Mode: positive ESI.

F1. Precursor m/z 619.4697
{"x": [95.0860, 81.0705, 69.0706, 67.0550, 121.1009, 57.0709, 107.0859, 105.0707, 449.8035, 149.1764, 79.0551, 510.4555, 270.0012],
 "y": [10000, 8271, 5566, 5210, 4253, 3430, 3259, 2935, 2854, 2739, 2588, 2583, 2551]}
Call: Ion formula probably C41H63O4+. Retention 1264 s.
Peak assignments: 57.0709 C4H9+; 67.0550 C5H7+; 69.0706 C5H9+; 79.0551 C6H7+; 81.0705 C6H9+; 95.0860 C7H11+; 105.0707 C8H9+; 107.0859 C8H11+; 121.1009 C9H13+

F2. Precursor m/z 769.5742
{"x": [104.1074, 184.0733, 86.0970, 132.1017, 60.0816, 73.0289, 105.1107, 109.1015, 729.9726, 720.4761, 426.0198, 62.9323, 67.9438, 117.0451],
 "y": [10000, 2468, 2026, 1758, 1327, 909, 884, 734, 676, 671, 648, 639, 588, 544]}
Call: Small ions: 117.0451 C7H5N2+, 109.1015 C8H13+, 104.1074 C5H14NO+, 86.0970 C5H12N+, 73.0289 C3H5O2+. Retention 1266 s.

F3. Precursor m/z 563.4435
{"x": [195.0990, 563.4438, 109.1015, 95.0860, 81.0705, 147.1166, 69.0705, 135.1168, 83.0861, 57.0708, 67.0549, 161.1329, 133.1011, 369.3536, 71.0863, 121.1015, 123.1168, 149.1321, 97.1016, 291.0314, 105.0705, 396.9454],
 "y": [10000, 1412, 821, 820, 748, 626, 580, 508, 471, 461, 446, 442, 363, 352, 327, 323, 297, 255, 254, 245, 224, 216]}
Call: Ion formula probably C36H60NaO3+. Class: Steroids and steroid derivatives. Estimated probability 0.61. Retention 1267 s.
Peak assignments: 57.0708 C4H9+; 67.0549 C5H7+; 69.0705 C5H9+; 81.0705 C6H9+; 83.0861 C6H11+; 95.0860 C7H11+; 109.1015 C8H13+; 135.1168 C10H15+; 147.1166 C11H15+; 161.1329 C12H17+; 195.0990 C9H16NaO3+; 563.4438 C36H60NaO3+ (precursor)
Ranked candidates for C36H60O3 [M+Na]+: 34% CC(C)CCCC(C)C1CCC2C3CC=C4CC(OC(=O)CCCCCCCC=O)CCC4(C)C3CCC12C; 7% CC(=O)CCCCCCC(=O)OC1CCC2(C)C(=CCC3C2CCC2(C)C(C(C)CCCC(C)C)CCC32)C1; 59% other

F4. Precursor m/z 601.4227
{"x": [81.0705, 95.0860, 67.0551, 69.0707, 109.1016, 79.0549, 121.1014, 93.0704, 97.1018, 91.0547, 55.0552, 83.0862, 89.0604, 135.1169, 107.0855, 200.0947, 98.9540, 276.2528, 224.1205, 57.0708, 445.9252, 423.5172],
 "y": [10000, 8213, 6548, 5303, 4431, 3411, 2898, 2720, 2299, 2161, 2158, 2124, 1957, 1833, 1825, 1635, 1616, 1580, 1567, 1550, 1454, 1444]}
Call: Small ions: 121.1014 C9H13+, 109.1016 C8H13+, 97.1018 C7H13+, 95.0860 C7H11+, 93.0704 C7H9+, 91.0547 C7H7+, 89.0604 C4H9O2+, 83.0862 C6H11+, 81.0705 C6H9+, 79.0549 C6H7+. Retention 1268 s.

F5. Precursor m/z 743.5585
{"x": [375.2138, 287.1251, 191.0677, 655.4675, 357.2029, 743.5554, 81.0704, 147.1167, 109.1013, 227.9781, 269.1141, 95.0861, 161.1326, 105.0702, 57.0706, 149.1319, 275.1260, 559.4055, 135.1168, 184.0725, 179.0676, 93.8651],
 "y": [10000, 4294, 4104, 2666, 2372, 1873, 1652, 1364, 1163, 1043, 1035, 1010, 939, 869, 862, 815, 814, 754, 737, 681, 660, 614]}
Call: Ion formula probably C47H76NaO5+. Retention 1270 s.

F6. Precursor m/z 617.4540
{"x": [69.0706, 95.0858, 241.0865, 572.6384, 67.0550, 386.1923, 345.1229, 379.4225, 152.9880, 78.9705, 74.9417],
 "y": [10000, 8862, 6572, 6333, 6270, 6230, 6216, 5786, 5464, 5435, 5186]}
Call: Ion formula probably C34H66O7P+. A better scan would help confirm this. Retention 1273 s.

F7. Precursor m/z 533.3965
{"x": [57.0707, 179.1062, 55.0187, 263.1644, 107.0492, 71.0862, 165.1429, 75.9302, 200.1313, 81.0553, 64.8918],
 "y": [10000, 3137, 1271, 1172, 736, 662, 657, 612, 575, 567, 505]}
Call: Small ions: 107.0492 C7H7O+, 71.0862 C5H11+. Retention 1276 s.

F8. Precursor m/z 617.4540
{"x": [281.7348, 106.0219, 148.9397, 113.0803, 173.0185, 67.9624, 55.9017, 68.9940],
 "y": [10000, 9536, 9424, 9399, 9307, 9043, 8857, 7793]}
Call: Ion formula probably C34H66O7P+. A better scan would help confirm this. Some main peaks are unassigned, so the spectrum may be mixed. Retention 1278 s.

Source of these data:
Organism or sample type: Homo sapiens
Mass spectrometer: Q Exactive Plus
Extract: MTBE/methanol
Material: blood plasma
Data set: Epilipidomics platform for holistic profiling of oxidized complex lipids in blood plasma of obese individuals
